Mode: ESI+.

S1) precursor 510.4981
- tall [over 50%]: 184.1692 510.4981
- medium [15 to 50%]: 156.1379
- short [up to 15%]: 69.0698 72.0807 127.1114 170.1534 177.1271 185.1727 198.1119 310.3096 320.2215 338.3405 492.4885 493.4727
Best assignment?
C31H64N3O2+; most likely C31H63N3O2 as [M+H]+. No structure assigned. Class: Fatty Acyls. Estimated probability 0.73. Retention time: 7.9 min.
Peak formulas, by exact mass: m/z 510.4981 C31H64N3O2+ (precursor); m/z 492.4885 C31H62N3O+ loss of H2O; m/z 310.3096 C20H40NO+; m/z 184.1692 C11H22NO+; m/z 177.1271 C12H17O+; m/z 170.1534 C10H20NO+; m/z 156.1379 C9H18NO+; m/z 127.1114 C8H15O+; m/z 72.0807 C4H10N+

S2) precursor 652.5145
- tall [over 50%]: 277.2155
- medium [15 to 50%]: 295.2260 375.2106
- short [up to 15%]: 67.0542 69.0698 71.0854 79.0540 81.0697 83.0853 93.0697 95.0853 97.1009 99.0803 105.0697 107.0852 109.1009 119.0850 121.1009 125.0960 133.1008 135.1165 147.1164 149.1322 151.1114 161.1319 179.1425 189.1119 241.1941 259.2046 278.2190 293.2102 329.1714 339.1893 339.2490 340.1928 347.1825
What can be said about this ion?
Low-mass fragments fit 161.1319 C12H17+, 151.1114 C10H15O+, 149.1322 C11H17+, 147.1164 C11H15+, 135.1165 C10H15+, 109.1009 C8H13+, 107.0852 C8H11+, 99.0803 C6H11O+, 95.0853 C7H11+, 93.0697 C7H9+, 83.0853 C6H11+, 81.0697 C6H9+, 71.0854 C5H11+, 69.0698 C5H9+, 67.0542 C5H7+. No confident formula. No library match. Retention time: 7.9 min.

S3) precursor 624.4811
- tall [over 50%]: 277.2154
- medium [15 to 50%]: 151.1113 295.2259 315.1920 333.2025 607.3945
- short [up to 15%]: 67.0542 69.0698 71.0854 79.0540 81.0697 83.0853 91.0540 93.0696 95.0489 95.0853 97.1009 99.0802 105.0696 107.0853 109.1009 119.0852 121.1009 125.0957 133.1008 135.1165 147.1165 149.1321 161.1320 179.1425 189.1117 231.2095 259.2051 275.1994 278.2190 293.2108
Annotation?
C36H66NO7+; most likely C36H62O7 as [M+NH4]+. No structure assigned. This ion alone may not settle the call. Estimated probability 0.71. Retention time: 7.9 min.
Peak formulas, by exact mass: m/z 295.2259 C18H31O3+; m/z 293.2108 C18H29O3+; m/z 277.2154 C18H29O2+; m/z 275.1994 C18H27O2+; m/z 259.2051 C18H27O+; m/z 231.2095 C17H27+; m/z 189.1117 C9H17O4+; m/z 179.1425 C12H19O+; m/z 161.1320 C12H17+; m/z 151.1113 C10H15O+; m/z 149.1321 C11H17+; m/z 147.1165 C11H15+; m/z 135.1165 C10H15+; m/z 125.0957 C8H13O+; m/z 119.0852 C9H11+; m/z 109.1009 C8H13+; m/z 107.0853 C8H11+; m/z 105.0696 C8H9+; m/z 99.0802 C6H11O+; m/z 97.1009 C7H13+; m/z 95.0853 C7H11+; m/z 95.0489 C6H7O+; m/z 93.0696 C7H9+; m/z 91.0540 C7H7+; m/z 83.0853 C6H11+; m/z 81.0697 C6H9+; m/z 79.0540 C6H7+; m/z 71.0854 C5H11+; m/z 69.0698 C5H9+; m/z 67.0542 C5H7+

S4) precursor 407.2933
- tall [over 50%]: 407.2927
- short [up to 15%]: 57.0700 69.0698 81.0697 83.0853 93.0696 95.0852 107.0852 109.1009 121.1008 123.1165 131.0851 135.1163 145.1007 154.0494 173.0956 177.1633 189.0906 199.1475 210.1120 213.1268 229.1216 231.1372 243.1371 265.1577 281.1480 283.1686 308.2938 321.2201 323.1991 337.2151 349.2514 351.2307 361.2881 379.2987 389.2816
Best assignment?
Best ion formula, uncertain: C28H39O2+. Estimated probability 0.78. Retention time: 8.0 min.
Peak formulas, by exact mass: m/z 407.2927 C28H39O2+ (precursor); m/z 379.2987 C27H39O+ loss of CO; m/z 361.2881 C27H37+ loss of CH2O2; m/z 351.2307 C24H31O2+ loss of C4H8; m/z 349.2514 C25H33O+ loss of C3H6O; m/z 337.2151 C23H29O2+ loss of C5H10; m/z 323.1991 C22H27O2+ loss of C6H12; m/z 321.2201 C23H29O+ loss of C5H10O; m/z 283.1686 C19H23O2+; m/z 265.1577 C19H21O+; m/z 243.1371 C16H19O2+; m/z 231.1372 C15H19O2+; m/z 229.1216 C15H17O2+; m/z 213.1268 C15H17O+; m/z 199.1475 C15H19+; m/z 189.0906 C12H13O2+; m/z 177.1633 C13H21+; m/z 173.0956 C12H13O+; m/z 145.1007 C11H13+; m/z 135.1163 C10H15+; m/z 131.0851 C10H11+; m/z 123.1165 C9H15+; m/z 109.1009 C8H13+; m/z 107.0852 C8H11+; m/z 95.0852 C7H11+; m/z 93.0696 C7H9+; m/z 83.0853 C6H11+; m/z 81.0697 C6H9+; m/z 69.0698 C5H9+; m/z 57.0700 C4H9+

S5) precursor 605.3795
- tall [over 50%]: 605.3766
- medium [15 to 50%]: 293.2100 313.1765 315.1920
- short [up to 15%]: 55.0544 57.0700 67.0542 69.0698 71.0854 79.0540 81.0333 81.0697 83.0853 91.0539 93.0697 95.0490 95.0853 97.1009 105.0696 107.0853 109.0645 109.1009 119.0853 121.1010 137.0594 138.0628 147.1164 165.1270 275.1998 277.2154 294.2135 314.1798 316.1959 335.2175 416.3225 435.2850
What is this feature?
Low-mass fragments fit 165.1270 C11H17O+, 147.1164 C11H15+, 137.0594 C8H9O2+, 119.0853 C9H11+, 109.1009 C8H13+, 109.0645 C7H9O+, 107.0853 C8H11+, 105.0696 C8H9+, 97.1009 C7H13+, 95.0853 C7H11+, 95.0490 C6H7O+, 93.0697 C7H9+, 91.0539 C7H7+, 83.0853 C6H11+, 81.0697 C6H9+, 81.0333 C5H5O+, 79.0540 C6H7+, 71.0854 C5H11+, 69.0698 C5H9+, 67.0542 C5H7+, 57.0700 C4H9+, 55.0544 C4H7+. Ranked ion formulas (unconfirmed): C36H54NaO6+ (91% of fragment height). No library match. Retention time: 8.0 min.

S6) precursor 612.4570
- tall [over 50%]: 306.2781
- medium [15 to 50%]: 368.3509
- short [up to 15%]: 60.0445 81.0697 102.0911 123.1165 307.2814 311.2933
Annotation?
Low-mass fragments fit 123.1165 C9H15+, 102.0911 C5H12NO+. No confident formula. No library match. Retention time: 8.1 min.

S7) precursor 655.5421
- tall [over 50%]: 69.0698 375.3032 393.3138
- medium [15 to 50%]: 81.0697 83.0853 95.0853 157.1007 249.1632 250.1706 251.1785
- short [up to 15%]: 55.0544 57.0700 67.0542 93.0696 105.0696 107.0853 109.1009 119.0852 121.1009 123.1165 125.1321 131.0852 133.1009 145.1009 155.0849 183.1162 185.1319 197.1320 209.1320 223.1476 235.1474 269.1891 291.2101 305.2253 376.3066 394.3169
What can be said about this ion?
Ranked ion formulas (unconfirmed): C46H71O2+ (93% of fragment height). If C46H71O2+: fragment formulas: 393.3138 C28H41O+, 375.3032 C28H39+, 305.2253 C23H29+, 291.2101 C22H27+, 269.1891 C19H25O+, 251.1785 C19H23+, 249.1632 C19H21+, 235.1474 C18H19+, 223.1476 C17H19+, 209.1320 C16H17+, 197.1320 C15H17+, 185.1319 C14H17+, 183.1162 C14H15+, 157.1007 C12H13+, 155.0849 C12H11+, 145.1009 C11H13+, 131.0852 C10H11+, 125.1321 C9H17+, 123.1165 C9H15+, 119.0852 C9H11+, 109.1009 C8H13+, 107.0853 C8H11+, 105.0696 C8H9+, 95.0853 C7H11+, 93.0696 C7H9+, 83.0853 C6H11+, 81.0697 C6H9+, 69.0698 C5H9+, 67.0542 C5H7+, 57.0700 C4H9+, 55.0544 C4H7+. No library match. Retention time: 8.1 min.

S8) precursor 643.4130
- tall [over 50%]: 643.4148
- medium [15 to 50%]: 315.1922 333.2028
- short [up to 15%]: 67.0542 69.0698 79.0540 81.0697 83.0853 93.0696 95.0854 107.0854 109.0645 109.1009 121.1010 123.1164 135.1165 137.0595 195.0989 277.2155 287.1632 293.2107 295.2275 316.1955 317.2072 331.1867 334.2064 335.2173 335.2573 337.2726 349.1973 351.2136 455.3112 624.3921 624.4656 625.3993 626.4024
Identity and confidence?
Low-mass fragments fit 137.0595 C8H9O2+, 135.1165 C10H15+, 123.1164 C9H15+, 109.1009 C8H13+, 109.0645 C7H9O+, 107.0854 C8H11+, 95.0854 C7H11+, 93.0696 C7H9+, 83.0853 C6H11+, 81.0697 C6H9+, 79.0540 C6H7+, 69.0698 C5H9+, 67.0542 C5H7+. No confident formula. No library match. Retention time: 8.1 min.

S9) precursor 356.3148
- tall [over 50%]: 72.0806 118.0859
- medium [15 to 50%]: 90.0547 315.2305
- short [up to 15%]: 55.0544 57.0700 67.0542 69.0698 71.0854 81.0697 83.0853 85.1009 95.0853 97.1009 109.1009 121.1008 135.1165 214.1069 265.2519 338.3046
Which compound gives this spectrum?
C21H42NO3+; most likely C21H41NO3 as [M+H]+. No structure assigned. Estimated probability 0.95. Retention time: 8.1 min.
Peak formulas, by exact mass: m/z 118.0859 C5H12NO2+; m/z 109.1009 C8H13+; m/z 97.1009 C7H13+; m/z 95.0853 C7H11+; m/z 90.0547 C3H8NO2+; m/z 85.1009 C6H13+; m/z 83.0853 C6H11+; m/z 81.0697 C6H9+; m/z 72.0806 C4H10N+; m/z 71.0854 C5H11+; m/z 69.0698 C5H9+; m/z 57.0700 C4H9+; m/z 55.0544 C4H7+
Possible structures for C21H41NO3 [M+H]+ (probability): 30% N-Palmitoyl valine, CCCCCCCCCCCCCCCC(=O)NC(C(=O)O)C(C)C; 4% 2-(hexadecanoylamino)pentanoic acid, CCCCCCCCCCCCCCCC(=O)NC(CCC)C(=O)O; 66% not listed

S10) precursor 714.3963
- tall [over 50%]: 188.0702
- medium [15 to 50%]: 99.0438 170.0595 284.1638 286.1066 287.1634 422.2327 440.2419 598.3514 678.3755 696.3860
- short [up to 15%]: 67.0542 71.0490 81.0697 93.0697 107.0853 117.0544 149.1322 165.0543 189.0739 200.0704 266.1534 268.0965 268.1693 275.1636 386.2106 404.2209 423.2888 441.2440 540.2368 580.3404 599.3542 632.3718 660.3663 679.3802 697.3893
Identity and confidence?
Neutral losses: H2O to 696.3860, 2 H2O to 678.3755, 3 H2O to 660.3663. Low-mass fragments fit 149.1322 C11H17+, 117.0544 C5H9O3+, 99.0438 C5H7O2+, 93.0697 C7H9+, 81.0697 C6H9+, 71.0490 C4H7O+. Ranked ion formulas (unconfirmed): C43H56NO8+ (96% of fragment height). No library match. Retention time: 8.1 min.

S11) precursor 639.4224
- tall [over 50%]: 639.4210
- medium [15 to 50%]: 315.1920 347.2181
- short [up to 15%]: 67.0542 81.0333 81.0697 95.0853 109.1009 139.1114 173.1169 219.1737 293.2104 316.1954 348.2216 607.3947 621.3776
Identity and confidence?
C37H60NaO7+; most likely C37H60O7 as [M+Na]+. No structure assigned. Estimated probability 0.79. Retention time: 8.2 min.
Peak formulas, by exact mass: m/z 639.4210 C37H60NaO7+ (precursor); m/z 607.3947 C36H56NaO6+ loss of CH4O; m/z 347.2181 C19H32NaO4+; m/z 315.1920 C18H28NaO3+; m/z 293.2104 C18H29O3+; m/z 219.1737 C15H23O+; m/z 173.1169 C9H17O3+; m/z 139.1114 C9H15O+; m/z 109.1009 C8H13+

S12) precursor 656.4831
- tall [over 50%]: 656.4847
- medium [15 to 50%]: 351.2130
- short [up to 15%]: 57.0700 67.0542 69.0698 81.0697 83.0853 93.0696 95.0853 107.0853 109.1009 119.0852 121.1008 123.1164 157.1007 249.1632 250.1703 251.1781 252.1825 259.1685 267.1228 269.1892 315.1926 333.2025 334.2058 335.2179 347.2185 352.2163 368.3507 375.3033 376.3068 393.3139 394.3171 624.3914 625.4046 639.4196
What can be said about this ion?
Low-mass fragments fit 157.1007 C12H13+, 123.1164 C9H15+, 119.0852 C9H11+, 109.1009 C8H13+, 107.0853 C8H11+, 95.0853 C7H11+, 93.0696 C7H9+, 83.0853 C6H11+, 81.0697 C6H9+, 69.0698 C5H9+, 67.0542 C5H7+, 57.0700 C4H9+. No confident formula. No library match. Retention time: 8.2 min.

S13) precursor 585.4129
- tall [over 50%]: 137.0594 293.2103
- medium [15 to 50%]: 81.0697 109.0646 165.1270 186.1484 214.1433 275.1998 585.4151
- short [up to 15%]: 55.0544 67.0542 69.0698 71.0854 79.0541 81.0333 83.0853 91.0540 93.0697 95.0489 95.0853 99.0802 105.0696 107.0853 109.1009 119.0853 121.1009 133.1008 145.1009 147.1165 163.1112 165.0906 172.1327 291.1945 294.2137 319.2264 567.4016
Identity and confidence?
Best ion formula, uncertain: C36H57O6+. Estimated probability 0.63. Retention time: 8.2 min.
Peak formulas, by exact mass: m/z 585.4151 C36H57O6+ (precursor); m/z 567.4016 C36H55O5+ loss of H2O; m/z 319.2264 C20H31O3+; m/z 293.2103 C18H29O3+; m/z 291.1945 C18H27O3+; m/z 275.1998 C18H27O2+; m/z 165.1270 C11H17O+; m/z 165.0906 C10H13O2+; m/z 163.1112 C11H15O+; m/z 147.1165 C11H15+; m/z 145.1009 C11H13+; m/z 137.0594 C8H9O2+; m/z 119.0853 C9H11+; m/z 109.1009 C8H13+; m/z 109.0646 C7H9O+; m/z 107.0853 C8H11+; m/z 105.0696 C8H9+; m/z 99.0802 C6H11O+; m/z 95.0853 C7H11+; m/z 95.0489 C6H7O+; m/z 93.0697 C7H9+; m/z 91.0540 C7H7+; m/z 83.0853 C6H11+; m/z 81.0697 C6H9+; m/z 81.0333 C5H5O+; m/z 79.0541 C6H7+; m/z 71.0854 C5H11+; m/z 69.0698 C5H9+; m/z 67.0542 C5H7+; m/z 55.0544 C4H7+

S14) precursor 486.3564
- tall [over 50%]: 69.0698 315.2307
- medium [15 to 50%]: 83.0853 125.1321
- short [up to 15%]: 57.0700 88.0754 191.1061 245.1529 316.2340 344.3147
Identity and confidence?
Best ion formula, uncertain: C30H48NO4+. Estimated probability 0.81. Retention time: 8.2 min.
Peak formulas, by exact mass: m/z 344.3147 C20H42NO3+; m/z 315.2307 C21H31O2+; m/z 245.1529 C16H21O2+; m/z 191.1061 C12H15O2+; m/z 125.1321 C9H17+; m/z 83.0853 C6H11+; m/z 69.0698 C5H9+; m/z 57.0700 C4H9+

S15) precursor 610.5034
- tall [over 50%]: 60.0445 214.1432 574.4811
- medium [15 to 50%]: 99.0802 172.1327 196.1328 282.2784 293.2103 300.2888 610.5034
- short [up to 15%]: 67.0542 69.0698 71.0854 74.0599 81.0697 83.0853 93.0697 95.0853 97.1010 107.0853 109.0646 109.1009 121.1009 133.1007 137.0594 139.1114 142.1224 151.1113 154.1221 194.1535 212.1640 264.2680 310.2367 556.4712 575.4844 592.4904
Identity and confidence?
Tentatively the lipid Cer 36:3;O5 (C36H67NO6, [M+H]+). Estimated probability 0.82. Retention time: 8.2 min.
Peak formulas, by exact mass: m/z 610.5034 C36H68NO6+ (precursor); m/z 592.4904 C36H66NO5+ loss of H2O; m/z 574.4811 C36H64NO4+ loss of 2 H2O; m/z 556.4712 C36H62NO3+ loss of 3 H2O; m/z 310.2367 C18H32NO3+; m/z 300.2888 C18H38NO2+; m/z 293.2103 C18H29O3+; m/z 282.2784 C18H36NO+; m/z 264.2680 C18H34N+; m/z 214.1432 C11H20NO3+; m/z 212.1640 C12H22NO2+; m/z 196.1328 C11H18NO2+; m/z 194.1535 C12H20NO+; m/z 172.1327 C9H18NO2+; m/z 154.1221 C9H16NO+; m/z 151.1113 C10H15O+; m/z 142.1224 C8H16NO+; m/z 139.1114 C9H15O+; m/z 137.0594 C8H9O2+; m/z 109.1009 C8H13+; m/z 109.0646 C7H9O+; m/z 107.0853 C8H11+; m/z 99.0802 C6H11O+; m/z 97.1010 C7H13+; m/z 95.0853 C7H11+; m/z 93.0697 C7H9+; m/z 83.0853 C6H11+; m/z 81.0697 C6H9+; m/z 74.0599 C3H8NO+; m/z 71.0854 C5H11+; m/z 69.0698 C5H9+; m/z 67.0542 C5H7+; m/z 60.0445 C2H6NO+

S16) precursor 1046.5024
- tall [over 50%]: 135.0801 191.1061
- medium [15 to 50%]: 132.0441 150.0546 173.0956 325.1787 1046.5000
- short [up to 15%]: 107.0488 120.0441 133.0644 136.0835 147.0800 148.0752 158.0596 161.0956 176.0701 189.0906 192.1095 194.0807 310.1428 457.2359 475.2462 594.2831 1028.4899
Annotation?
C64H72NO12+; most likely C64H71NO12 as [M+H]+. No structure assigned. Estimated probability 0.78. Retention time: 8.2 min.
Peak formulas, by exact mass: m/z 1046.5000 C64H72NO12+ (precursor); m/z 594.2831 C37H40NO6+; m/z 475.2462 C30H35O5+; m/z 457.2359 C30H33O4+; m/z 325.1787 C21H25O3+; m/z 310.1428 C19H20NO3+; m/z 194.0807 C10H12NO3+; m/z 191.1061 C12H15O2+; m/z 176.0701 C10H10NO2+; m/z 173.0956 C12H13O+; m/z 161.0956 C11H13O+; m/z 158.0596 C10H8NO+; m/z 150.0546 C8H8NO2+; m/z 148.0752 C9H10NO+; m/z 147.0800 C10H11O+; m/z 135.0801 C9H11O+; m/z 133.0644 C9H9O+; m/z 132.0441 C8H6NO+; m/z 120.0441 C7H6NO+; m/z 107.0488 C7H7O+
Possible structures for C64H71NO12 [M+H]+ (probability): 20% CC(C)(c1ccc(OCC(O)CNc2ccccc2C(=O)O)cc1)c1ccc(OCC(O)COc2ccc(C(C)(C)c3ccc(OCC(O)COc4ccc(C(C)(C)c5ccc(OCC6CO6)cc5)cc4)cc3)cc2)cc1 (in silico); 80% not listed

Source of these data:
Organism: Alternaria
Acquired on: Q Exactive
Material: fungal culture extract
Time: 3 weeks
Method: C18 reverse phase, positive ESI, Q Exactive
Extract: ethyl acetate
Title: Chemical and Genetic Fungal Diversity
